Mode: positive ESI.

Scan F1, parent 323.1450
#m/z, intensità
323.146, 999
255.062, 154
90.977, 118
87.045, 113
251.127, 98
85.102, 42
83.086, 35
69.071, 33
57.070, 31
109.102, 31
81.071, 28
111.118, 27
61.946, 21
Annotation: Unassigned. Eluted at 7.6 min.

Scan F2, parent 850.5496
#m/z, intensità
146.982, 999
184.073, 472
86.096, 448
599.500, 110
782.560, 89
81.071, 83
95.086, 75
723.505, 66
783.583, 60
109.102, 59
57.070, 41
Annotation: No annotation. Eluted at 7.6 min.

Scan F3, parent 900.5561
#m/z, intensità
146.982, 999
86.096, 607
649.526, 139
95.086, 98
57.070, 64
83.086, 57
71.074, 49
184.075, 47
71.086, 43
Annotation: Not annotated. Eluted at 7.6 min.

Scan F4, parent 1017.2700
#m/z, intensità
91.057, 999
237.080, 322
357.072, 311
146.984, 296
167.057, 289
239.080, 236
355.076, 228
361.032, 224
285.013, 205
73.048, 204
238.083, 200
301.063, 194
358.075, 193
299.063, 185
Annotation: Not annotated. Eluted at 7.6 min.

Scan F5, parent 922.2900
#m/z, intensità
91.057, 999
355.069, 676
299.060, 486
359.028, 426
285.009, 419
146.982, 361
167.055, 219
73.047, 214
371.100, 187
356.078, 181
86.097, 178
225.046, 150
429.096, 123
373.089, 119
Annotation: Likely siloxane background ion. (p = 0.95). Eluted at 7.6 min.

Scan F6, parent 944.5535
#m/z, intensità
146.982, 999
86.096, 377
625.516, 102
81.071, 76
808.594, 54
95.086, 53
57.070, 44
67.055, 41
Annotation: Not annotated. Eluted at 7.6 min.

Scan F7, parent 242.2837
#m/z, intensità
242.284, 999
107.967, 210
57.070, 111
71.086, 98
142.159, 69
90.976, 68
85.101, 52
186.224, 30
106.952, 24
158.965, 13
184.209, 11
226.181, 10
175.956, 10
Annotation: Ion formula C16H36N+; adduct and structure open. Eluted at 7.6 min.

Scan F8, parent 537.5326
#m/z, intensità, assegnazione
282.277, 999, C18H36NO+
281.294, 305, C18H37N2+
299.304, 264, C18H39N2O+
283.281, 228, 
300.308, 62, 
282.249, 43, 
Annotation: [M+H]+ of C34H68N2O2; a weak lead is N-[2-(hexadecanoylamino)ethyl]hexadecanamide, CCCCCCCCCCCCCCCC(=O)NCCNC(=O)CCCCCCCCCCCCCCC or something close to it. Likely class: Fatty Acyls. (p = 0.68). Eluted at 7.6 min.
Ranked candidates for C34H68N2O2 [M+H]+: N-[2-(hexadecanoylamino)ethyl]hexadecanamide, CCCCCCCCCCCCCCCC(=O)NCCNC(=O)CCCCCCCCCCCCCCC, p=0.68 | other, p=0.32

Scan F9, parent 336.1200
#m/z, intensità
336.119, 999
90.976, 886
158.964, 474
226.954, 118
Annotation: Ion formula C18H19NNaO4+; adduct and structure open. Another ion of the same compound would help confirm this. Much of the strong signal is not assigned to this ion. Eluted at 7.6 min.

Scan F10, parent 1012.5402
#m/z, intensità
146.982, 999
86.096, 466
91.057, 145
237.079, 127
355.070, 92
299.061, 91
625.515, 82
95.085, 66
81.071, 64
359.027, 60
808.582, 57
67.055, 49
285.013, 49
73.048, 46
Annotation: Likely siloxane background ion. A better scan would help confirm this. (p = 0.81). Eluted at 7.7 min.

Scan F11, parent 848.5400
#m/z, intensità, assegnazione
184.073, 999, 
146.982, 564, C2H5NaO4P+
86.096, 448, C5H12N+
162.956, 52, 
597.485, 50, 
125.000, 49, 
185.077, 46, 
95.085, 46, C7H11+
81.070, 45, C6H9+
Annotation: Best ion formula, uncertain: C45H80NNaO10P+. Another ion of the same compound would help confirm this. (p = 0.89). Eluted at 7.7 min.

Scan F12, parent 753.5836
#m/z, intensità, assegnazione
86.096, 999, C5H12N+
146.982, 914, C2H5NaO4P+
570.521, 696, 
361.273, 464, 
694.512, 413, C38H74NNaO6P+
81.070, 386, C6H9+
95.085, 372, C7H11+
67.054, 343, C5H7+
184.073, 328, 
57.070, 318, C4H9+
571.526, 304, 
392.292, 295, 
93.070, 288, C7H9+
79.054, 271, C6H7+
Annotation: Ion formula C41H83N2NaO6P+; adduct and structure open. Likely class: Sphingolipids. A better scan would help confirm this. (p = 0.97). Eluted at 7.7 min.

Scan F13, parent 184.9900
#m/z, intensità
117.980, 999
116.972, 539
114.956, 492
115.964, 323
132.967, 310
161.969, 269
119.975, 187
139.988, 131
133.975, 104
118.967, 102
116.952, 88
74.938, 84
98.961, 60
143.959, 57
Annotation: Likely inorganic or metal-containing ion. (p = 0.80). Eluted at 7.7 min.

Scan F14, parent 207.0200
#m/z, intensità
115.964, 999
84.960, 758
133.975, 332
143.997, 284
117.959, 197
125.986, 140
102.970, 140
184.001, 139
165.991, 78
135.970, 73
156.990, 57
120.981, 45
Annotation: Likely inorganic or metal-containing ion. (p = 0.80). Eluted at 7.7 min.

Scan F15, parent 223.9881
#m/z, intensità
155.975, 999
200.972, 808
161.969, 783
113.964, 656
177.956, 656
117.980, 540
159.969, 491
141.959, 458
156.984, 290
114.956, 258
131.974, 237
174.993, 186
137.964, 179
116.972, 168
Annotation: Likely inorganic or metal-containing ion. (p = 0.80). Eluted at 7.7 min.

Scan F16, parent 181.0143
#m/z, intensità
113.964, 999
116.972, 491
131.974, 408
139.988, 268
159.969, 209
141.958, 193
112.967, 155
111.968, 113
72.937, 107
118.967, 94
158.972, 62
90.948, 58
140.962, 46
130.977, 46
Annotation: Likely inorganic or metal-containing ion. (p = 0.80). Eluted at 7.7 min.

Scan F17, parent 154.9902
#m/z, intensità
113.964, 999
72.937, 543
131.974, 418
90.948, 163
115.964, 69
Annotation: Likely inorganic or metal-containing ion. (p = 0.80). Eluted at 7.8 min.

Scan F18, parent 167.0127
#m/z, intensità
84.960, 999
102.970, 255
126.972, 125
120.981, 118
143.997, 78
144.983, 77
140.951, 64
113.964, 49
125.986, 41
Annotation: Likely inorganic or metal-containing ion. (p = 0.80). Eluted at 7.8 min.

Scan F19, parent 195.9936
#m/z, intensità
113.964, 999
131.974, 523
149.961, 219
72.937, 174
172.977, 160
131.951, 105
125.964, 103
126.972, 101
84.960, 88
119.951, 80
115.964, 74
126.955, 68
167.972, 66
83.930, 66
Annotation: Likely inorganic or metal-containing ion. (p = 0.80). Eluted at 7.8 min.

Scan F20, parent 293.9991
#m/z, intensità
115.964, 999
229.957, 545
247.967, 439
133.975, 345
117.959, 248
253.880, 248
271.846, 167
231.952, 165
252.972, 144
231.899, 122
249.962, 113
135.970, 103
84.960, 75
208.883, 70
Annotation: Likely inorganic or metal-containing ion. (p = 0.80). Eluted at 7.8 min.

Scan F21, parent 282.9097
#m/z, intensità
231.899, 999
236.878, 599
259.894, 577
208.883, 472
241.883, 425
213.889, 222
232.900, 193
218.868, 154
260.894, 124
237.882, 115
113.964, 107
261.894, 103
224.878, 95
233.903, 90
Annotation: Likely inorganic or metal-containing ion. (p = 0.80). Eluted at 7.8 min.

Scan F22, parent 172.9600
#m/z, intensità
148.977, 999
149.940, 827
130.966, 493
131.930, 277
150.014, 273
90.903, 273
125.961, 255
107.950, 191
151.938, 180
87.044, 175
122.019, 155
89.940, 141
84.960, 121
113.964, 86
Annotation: Likely inorganic or metal-containing ion. (p = 0.80). Eluted at 7.8 min.

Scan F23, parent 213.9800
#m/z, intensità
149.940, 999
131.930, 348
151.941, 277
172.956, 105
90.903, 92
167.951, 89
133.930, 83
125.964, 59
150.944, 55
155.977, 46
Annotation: Likely inorganic or metal-containing ion. (p = 0.80). Eluted at 7.8 min.

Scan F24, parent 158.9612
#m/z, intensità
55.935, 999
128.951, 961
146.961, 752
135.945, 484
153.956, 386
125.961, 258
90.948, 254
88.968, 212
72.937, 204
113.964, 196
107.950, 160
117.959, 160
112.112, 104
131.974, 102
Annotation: Likely inorganic or metal-containing ion. (p = 0.80). Eluted at 7.8 min.

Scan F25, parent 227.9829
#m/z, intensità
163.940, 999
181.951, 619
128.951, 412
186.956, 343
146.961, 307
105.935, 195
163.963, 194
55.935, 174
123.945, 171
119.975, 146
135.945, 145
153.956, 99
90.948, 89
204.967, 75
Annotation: Likely inorganic or metal-containing ion. (p = 0.80). Eluted at 7.8 min.

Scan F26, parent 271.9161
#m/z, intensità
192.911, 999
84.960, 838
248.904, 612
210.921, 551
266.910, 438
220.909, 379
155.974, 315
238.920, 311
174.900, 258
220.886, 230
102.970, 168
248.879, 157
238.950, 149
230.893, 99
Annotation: Likely inorganic or metal-containing ion. (p = 0.80). Eluted at 7.8 min.

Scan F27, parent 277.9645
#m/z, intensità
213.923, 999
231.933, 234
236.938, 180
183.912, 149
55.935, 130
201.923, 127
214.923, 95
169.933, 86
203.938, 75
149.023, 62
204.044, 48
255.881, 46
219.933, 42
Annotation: Likely inorganic or metal-containing ion. (p = 0.80). Eluted at 7.8 min.

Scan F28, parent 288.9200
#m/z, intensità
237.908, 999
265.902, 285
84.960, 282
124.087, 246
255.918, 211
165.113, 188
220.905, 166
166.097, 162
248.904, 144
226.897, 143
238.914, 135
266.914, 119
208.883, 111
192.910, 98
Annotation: Likely inorganic or metal-containing ion. (p = 0.80). Eluted at 7.8 min.

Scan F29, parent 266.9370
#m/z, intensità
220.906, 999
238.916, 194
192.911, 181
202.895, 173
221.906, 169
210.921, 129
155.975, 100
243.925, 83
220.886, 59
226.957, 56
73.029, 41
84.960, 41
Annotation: Likely inorganic or metal-containing ion. (p = 0.80). Eluted at 7.8 min.

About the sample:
Acquired on: Q Exactive
Preparation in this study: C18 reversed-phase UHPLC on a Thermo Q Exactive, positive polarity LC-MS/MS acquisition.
Run type: standard
Method: C18 RP-UHPLC, positive mode, Q Exactive
Data set: ONR HumanStudy
